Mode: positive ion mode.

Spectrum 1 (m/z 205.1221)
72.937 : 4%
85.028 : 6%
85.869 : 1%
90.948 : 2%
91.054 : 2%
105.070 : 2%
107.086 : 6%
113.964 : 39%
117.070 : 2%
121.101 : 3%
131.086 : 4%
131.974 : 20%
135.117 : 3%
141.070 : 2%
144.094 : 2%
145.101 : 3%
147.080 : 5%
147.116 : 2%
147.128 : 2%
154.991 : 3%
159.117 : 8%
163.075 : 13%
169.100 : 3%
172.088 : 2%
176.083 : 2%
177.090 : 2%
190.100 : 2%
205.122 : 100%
Ion formula C13H17O2+; adduct and structure open. Elutes at 6.1 min.

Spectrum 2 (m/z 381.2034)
80.920 : 7%
90.061 : 6%
95.049 : 8% [C6H7O+]
95.085 : 10% [C7H11+]
109.101 : 24% [C8H13+]
133.101 : 15% [C10H13+]
135.080 : 12% [C9H11O+]
137.060 : 66% [C8H9O2+]
149.096 : 8% [C10H13O+]
177.128 : 17% [C12H17O+]
179.107 : 14% [C11H15O2+]
193.121 : 12%
205.159 : 16% [C14H21O+ (loss of C8H9NaO3)]
275.164 : 8% [C17H23O3+ (loss of C5H7NaO)]
291.194 : 8%
319.227 : 17%
321.181 : 13%
321.240 : 17%
348.264 : 40%
381.203 : 100% [C22H30NaO4+ (precursor)]
Best ion formula, uncertain: C22H30NaO4+. This scan alone may not settle the call. Confidence 0.80. Elutes at 6.1 min.
Chance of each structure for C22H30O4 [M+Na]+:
- 20% CC(=O)OC1(C(C)=O)CCC2C3CCC4=CC(=O)CCC4C3CCC21C
- 8% C=C1C(=O)OC2C=C(C)CCC=C(C)C(OC(C)=O)CC=C(C)CCC12
- 72% none of these

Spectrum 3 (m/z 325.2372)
55.055 : 10% [C4H7+]
67.055 : 11% [C5H7+]
71.086 : 27% [C5H11+]
79.054 : 10% [C6H7+]
81.070 : 22% [C6H9+]
91.054 : 9% [C7H7+]
93.070 : 16% [C7H9+]
95.086 : 26% [C7H11+]
99.080 : 23% [C6H11O+]
105.070 : 11% [C8H9+]
107.086 : 18% [C8H11+]
109.065 : 20% [C7H9O+]
109.101 : 9% [C8H13+]
117.069 : 11% [C9H9+]
119.086 : 10% [C9H11+]
121.065 : 9% [C8H9O+]
121.101 : 15% [C9H13+]
129.070 : 10% [C10H9+ (loss of C9H24O4)]
131.086 : 11% [C10H11+ (loss of C9H22O4)]
133.101 : 13% [C10H13+ (loss of C9H20O4)]
135.117 : 9% [C10H15+ (loss of C9H18O4)]
139.112 : 9% [C9H15O+ (loss of C10H18O3)]
143.085 : 10% [C11H11+ (loss of C8H22O4)]
145.101 : 12% [C11H13+ (loss of C8H20O4)]
147.117 : 9% [C11H15+ (loss of C8H18O4)]
163.112 : 11% [C11H15O+ (loss of C8H18O3)]
165.127 : 69% [C11H17O+ (loss of C8H16O3)]
169.101 : 12% [C13H13+ (loss of C6H20O4)]
173.132 : 9% [C13H17+ (loss of C6H16O4)]
177.128 : 12% [C12H17O+ (loss of C7H16O3)]
181.158 : 23% [C12H21O+ (loss of C7H12O3)]
183.117 : 15%
261.221 : 30% [C18H29O+ (loss of CH2O2 + H2O)]
279.233 : 10% [C18H31O2+ (loss of CH2O2)]
289.217 : 51%
307.228 : 100%
Ion C19H33O4+, likely [M+H]+ of C19H32O4; structure open. Confidence 0.93. Elutes at 6.2 min.

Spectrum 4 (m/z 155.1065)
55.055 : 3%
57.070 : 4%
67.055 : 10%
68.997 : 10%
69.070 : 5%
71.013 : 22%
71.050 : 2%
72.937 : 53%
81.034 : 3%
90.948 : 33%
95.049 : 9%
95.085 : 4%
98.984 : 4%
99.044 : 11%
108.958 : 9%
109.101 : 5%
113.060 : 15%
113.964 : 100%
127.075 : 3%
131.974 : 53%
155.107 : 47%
Ion C9H15O2+, likely [M+H]+ of C9H14O2; structure open. Some main peaks are unassigned, so the spectrum may be mixed. Elutes at 6.2 min.

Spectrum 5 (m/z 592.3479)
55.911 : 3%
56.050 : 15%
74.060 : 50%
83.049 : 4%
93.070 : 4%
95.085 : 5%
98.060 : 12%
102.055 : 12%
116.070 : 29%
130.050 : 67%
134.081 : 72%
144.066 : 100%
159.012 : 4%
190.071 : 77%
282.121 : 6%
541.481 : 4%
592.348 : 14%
Candidate ion formulas, none certain: C32H50NO9+ (89% of fragment height). Under C32H50NO9+: fragments: 190.071 C7H12NO5+, 95.085 C7H11+. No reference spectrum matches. Elutes at 6.3 min.

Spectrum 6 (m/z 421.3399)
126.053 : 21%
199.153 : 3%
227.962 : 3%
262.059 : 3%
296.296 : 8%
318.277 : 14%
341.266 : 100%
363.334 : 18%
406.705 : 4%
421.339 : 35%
Best ion formula, uncertain: C23H46N2NaO3+. This scan alone may not settle the call. Elutes at 6.3 min.

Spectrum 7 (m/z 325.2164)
79.054 : 13% [C6H7+]
81.070 : 14% [C6H9+]
91.054 : 16% [C7H7+]
93.069 : 15% [C7H9+]
95.049 : 10% [C6H7O+]
95.085 : 12% [C7H11+]
98.984 : 19%
105.070 : 8% [C8H9+]
107.085 : 11% [C8H11+]
117.070 : 16% [C9H9+]
119.086 : 9% [C9H11+]
121.102 : 8%
122.905 : 6%
129.069 : 13% [C10H9+ (loss of C12H20O2)]
131.086 : 16% [C10H11+ (loss of C12H18O2)]
133.101 : 11% [C10H13+ (loss of C12H16O2)]
138.979 : 45%
143.085 : 11% [C11H11+ (loss of C11H18O2)]
143.841 : 6%
145.102 : 11% [C11H13+ (loss of C11H16O2)]
155.086 : 13% [C12H11+ (loss of C10H18O2)]
156.990 : 95%
157.102 : 14% [C12H13+ (loss of C10H16O2)]
167.086 : 6% [C13H11+ (loss of C9H18O2)]
169.101 : 18% [C13H13+ (loss of C9H16O2)]
173.133 : 7% [C13H17+ (loss of C9H12O2)]
183.116 : 14% [C14H15+ (loss of C8H14O2)]
185.132 : 6% [C14H17+ (loss of C8H12O2)]
211.149 : 7% [C16H19+ (loss of C6H10O2)]
213.052 : 37%
225.127 : 6% [C16H17O+ (loss of C6H12O)]
255.137 : 9% [C17H19O2+ (loss of C5H10)]
265.196 : 12% [C20H25+ (loss of C2H4O2)]
289.193 : 7%
307.206 : 12% [C22H27O+ (loss of H2O)]
325.215 : 100% [C22H29O2+ (precursor)]
Ion formula C22H29O2+; adduct and structure open. Confidence 0.99. Elutes at 6.3 min.

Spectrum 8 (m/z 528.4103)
57.070 : 21% [C4H9+]
71.086 : 25% [C5H11+]
73.065 : 4% [C4H9O+]
83.086 : 5% [C6H11+]
85.101 : 28% [C6H13+]
87.044 : 4%
89.060 : 100% [C4H9O2+]
90.117 : 2%
99.117 : 3%
100.109 : 2%
107.070 : 4% [C4H11O3+]
117.091 : 8% [C6H13O2+]
133.086 : 51% [C6H13O3+]
177.112 : 15% [C8H17O4+]
206.874 : 2%
229.216 : 6% [C14H29O2+]
273.244 : 3%
339.097 : 2%
371.227 : 3%
454.551 : 3%
511.386 : 4%
Likely CCCCCCCCCCOCCOCCOCCOCCOCCOCCOCCOCCO or a close isomer (C26H54O9, [M+NH4]+). Class: Organooxygen compounds. Confidence 0.71. Elutes at 6.3 min.
Chance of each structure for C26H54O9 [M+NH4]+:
- 71% CCCCCCCCCCOCCOCCOCCOCCOCCOCCOCCOCCO
- 29% none of these

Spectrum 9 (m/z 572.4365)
52.977 : 4%
57.070 : 20% [C4H9+]
71.086 : 27% [C5H11+]
73.065 : 10% [C4H9O+]
85.101 : 30% [C6H13+]
87.044 : 9% [C4H7O2+]
89.060 : 100% [C4H9O2+]
133.086 : 40% [C6H13O3+]
177.112 : 18% [C8H17O4+]
Tentatively CCCCCCCCCCOCCOCCOCCOCCOCCOCCOCCOCCOCCO or a related isomer (C28H58O10, [M+NH4]+). Class: Organooxygen compounds. Confidence 0.53. Elutes at 6.3 min.
Chance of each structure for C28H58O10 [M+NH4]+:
- 53% CCCCCCCCCCOCCOCCOCCOCCOCCOCCOCCOCCOCCO
- 4% CC(C)CCCCCCCOCCOCCOCCOCCOCCOCCOCCOCCOCCO
- 43% none of these

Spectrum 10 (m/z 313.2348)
55.055 : 3% [C4H7+]
57.034 : 11% [C3H5O+]
57.070 : 48% [C4H9+]
67.055 : 7% [C5H7+]
69.070 : 8% [C5H9+]
71.086 : 33% [C5H11+]
81.070 : 15% [C6H9+]
83.086 : 11% [C6H11+]
85.101 : 21% [C6H13+]
85.864 : 1%
89.060 : 1%
95.086 : 20% [C7H11+]
97.101 : 6% [C7H13+]
99.117 : 2%
103.075 : 2%
109.101 : 8% [C8H13+]
123.117 : 2% [C9H15+ (loss of C7H19NaO4)]
137.070 : 1%
164.872 : 1%
239.237 : 3% [C16H31O+ (loss of H3NaO3)]
257.248 : 3%
313.235 : 100% [C16H34NaO4+ (precursor)]
Ion C16H34NaO4+, likely [M+Na]+ of C16H34O4; structure open. This ion alone may not settle the call. Confidence 0.78. Elutes at 6.3 min.

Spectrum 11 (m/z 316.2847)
57.070 : 3%
70.065 : 10% [C4H8N+]
71.086 : 2%
88.076 : 58% [C4H10NO+]
106.086 : 100% [C4H12NO2+]
255.232 : 20% [C16H31O2+ (loss of C2H7NO)]
298.274 : 3%
316.285 : 10% [C18H38NO3+ (precursor)]
Likely N,N-bis(2-hydroxyethyl)tetradecanamide, CCCCCCCCCCCCCC(=O)N(CCO)CCO or a close isomer (C18H37NO3, [M+H]+). Class: Fatty Acyls. Confidence 0.73. Elutes at 6.3 min.
Chance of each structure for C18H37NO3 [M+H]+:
- 73% N,N-bis(2-hydroxyethyl)tetradecanamide, CCCCCCCCCCCCCC(=O)N(CCO)CCO
- 27% none of these

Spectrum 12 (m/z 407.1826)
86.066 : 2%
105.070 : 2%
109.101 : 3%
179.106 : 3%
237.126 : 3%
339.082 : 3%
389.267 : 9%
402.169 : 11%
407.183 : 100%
Small ions: 109.101 C8H13+, 105.070 C8H9+. No confident formula. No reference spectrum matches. Elutes at 6.4 min.

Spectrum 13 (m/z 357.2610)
69.070 : 15% [C5H9+]
72.925 : 9%
77.001 : 9%
95.085 : 12% [C7H11+]
246.045 : 10%
314.698 : 11%
357.262 : 100% [C18H38NaO5+ (precursor)]
Tentatively 2-[2-[2-(2-decoxyethoxy)ethoxy]ethoxy]ethanol, CCCCCCCCCCOCCOCCOCCOCCO or a related isomer (C18H38O5, [M+Na]+). Class: Organooxygen compounds. This ion alone may not settle the call. Confidence 0.64. Elutes at 6.4 min.

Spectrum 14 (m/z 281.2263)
67.055 : 4% [C5H7+]
69.070 : 6% [C5H9+]
81.070 : 12% [C6H9+]
91.054 : 8% [C7H7+ (loss of C14H22)]
93.070 : 6% [C7H9+ (loss of C14H20)]
95.085 : 15% [C7H11+ (loss of C14H18)]
105.070 : 6% [C8H9+ (loss of C13H20)]
107.085 : 4% [C8H11+ (loss of C13H18)]
109.101 : 8% [C8H13+ (loss of C13H16)]
117.070 : 7% [C9H9+ (loss of C12H20)]
119.085 : 6% [C9H11+ (loss of C12H18)]
121.101 : 8% [C9H13+ (loss of C12H16)]
133.101 : 5% [C10H13+ (loss of C11H16)]
135.116 : 6% [C10H15+ (loss of C11H14)]
141.070 : 8% [C11H9+ (loss of C10H20)]
143.085 : 6% [C11H11+ (loss of C10H18)]
145.102 : 6% [C11H13+ (loss of C10H16)]
147.117 : 8% [C11H15+ (loss of C10H14)]
155.085 : 6% [C12H11+ (loss of C9H18)]
157.101 : 8% [C12H13+ (loss of C9H16)]
159.117 : 6% [C12H15+ (loss of C9H14)]
169.101 : 10% [C13H13+ (loss of C8H16)]
171.118 : 5% [C13H15+ (loss of C8H14)]
183.116 : 9% [C14H15+ (loss of C7H14)]
185.132 : 5% [C14H17+ (loss of C7H12)]
197.133 : 12% [C15H17+ (loss of C6H12)]
199.148 : 8% [C15H19+ (loss of C6H10)]
211.147 : 9% [C16H19+ (loss of C5H10)]
225.163 : 10% [C17H21+ (loss of C4H8)]
239.179 : 10% [C18H23+ (loss of C3H6)]
261.139 : 4%
281.226 : 100% [C21H29+ (precursor)]
Best ion formula, uncertain: C21H29+. Confidence 0.70. Elutes at 6.4 min.

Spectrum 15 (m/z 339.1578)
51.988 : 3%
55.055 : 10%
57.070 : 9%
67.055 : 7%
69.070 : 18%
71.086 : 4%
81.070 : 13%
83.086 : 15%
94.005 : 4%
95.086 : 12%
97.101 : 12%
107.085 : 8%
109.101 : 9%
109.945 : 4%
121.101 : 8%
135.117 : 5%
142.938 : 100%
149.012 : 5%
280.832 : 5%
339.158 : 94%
Small ions: 121.101 C9H13+, 109.101 C8H13+, 107.085 C8H11+, 97.101 C7H13+, 95.086 C7H11+, 83.086 C6H11+, 81.070 C6H9+, 69.070 C5H9+, 67.055 C5H7+, 57.070 C4H9+. No confident formula. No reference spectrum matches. Elutes at 6.4 min.

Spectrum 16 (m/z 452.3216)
53.031 : 4%
53.039 : 4% [C4H5+]
57.070 : 11% [C4H9+ from *CCCC]
83.086 : 9% [C6H11+]
89.060 : 100% [C4H9O2+]
101.096 : 7% [C6H13O+ from *CCOCCCC]
107.070 : 22% [C4H11O3+]
111.044 : 17% [C6H7O2+]
129.054 : 7% [C6H9O3+]
145.122 : 70% [C8H17O2+ from *CCOCCOCCCC]
155.070 : 70% [C8H11O3+]
157.063 : 6%
157.086 : 21% [C8H13O3+]
163.133 : 94% [C8H19O3+ from *OCCOCCOCCCC]
173.081 : 12% [C8H13O4+]
217.108 : 30% [C10H17O5+]
255.158 : 18%
261.134 : 12%
273.170 : 13%
317.195 : 43%
424.116 : 7%
Likely Bis[2-(2-butoxyethoxy)ethyl] hexandioate, CCCCOCCOCCOC(=O)CCCCC(=O)OCCOCCOCCCC (C22H42O8, [M+NH4]+). Confidence 0.70. Elutes at 6.5 min.
Chance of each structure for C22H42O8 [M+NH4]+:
- 70% Bis[2-(2-butoxyethoxy)ethyl] hexandioate, CCCCOCCOCCOC(=O)CCCCC(=O)OCCOCCOCCCC
- 30% none of these

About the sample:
Source given for the study: environmental samples
Mass spectrometer: Q Exactive
Preparation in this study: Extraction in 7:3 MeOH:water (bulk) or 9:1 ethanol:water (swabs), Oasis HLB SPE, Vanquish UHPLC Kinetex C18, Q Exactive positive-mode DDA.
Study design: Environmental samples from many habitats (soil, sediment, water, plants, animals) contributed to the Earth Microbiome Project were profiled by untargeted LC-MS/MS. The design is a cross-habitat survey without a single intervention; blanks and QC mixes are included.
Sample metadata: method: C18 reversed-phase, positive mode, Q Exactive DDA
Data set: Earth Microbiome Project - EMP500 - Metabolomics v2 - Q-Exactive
